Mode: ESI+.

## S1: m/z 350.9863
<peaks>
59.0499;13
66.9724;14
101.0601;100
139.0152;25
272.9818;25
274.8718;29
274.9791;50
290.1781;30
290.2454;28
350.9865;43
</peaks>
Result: By mass alone: 101.0601 C5H9O2+, 59.0499 C3H7O+. Observed at 4.7 min.

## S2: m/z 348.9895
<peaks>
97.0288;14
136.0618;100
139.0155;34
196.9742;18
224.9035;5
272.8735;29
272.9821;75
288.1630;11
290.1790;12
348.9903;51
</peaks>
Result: Best ion formula, uncertain: C9H18Cl3NaO4P+. Observed at 4.7 min.

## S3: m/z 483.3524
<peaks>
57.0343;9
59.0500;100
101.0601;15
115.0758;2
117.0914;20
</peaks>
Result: Tentatively PPG (8), CC(O)COC(C)COC(C)COC(C)COC(C)COC(C)COC(C)COC(C)CO (C24H50O9, [M+H]+). Class: Organooxygen compounds. Observed at 4.7 min.
Chance of each structure for C24H50O9 [M+H]+: PPG (8), CC(O)COC(C)COC(C)COC(C)COC(C)COC(C)COC(C)COC(C)CO 0.58 | not listed 0.42
Peak formulas, by exact mass: 57.0343: C3H5O+ | 59.0500: C3H7O+ | 101.0601: C5H9O2+ | 117.0914: C6H13O2+

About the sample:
Organism or sample type: Bathymodiolus gladius
MS platform: Q Exactive
Preparation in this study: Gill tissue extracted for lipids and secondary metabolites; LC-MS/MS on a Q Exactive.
Material: gill tissue
Title: Bathymodiolus comp
Tags: metabolomics
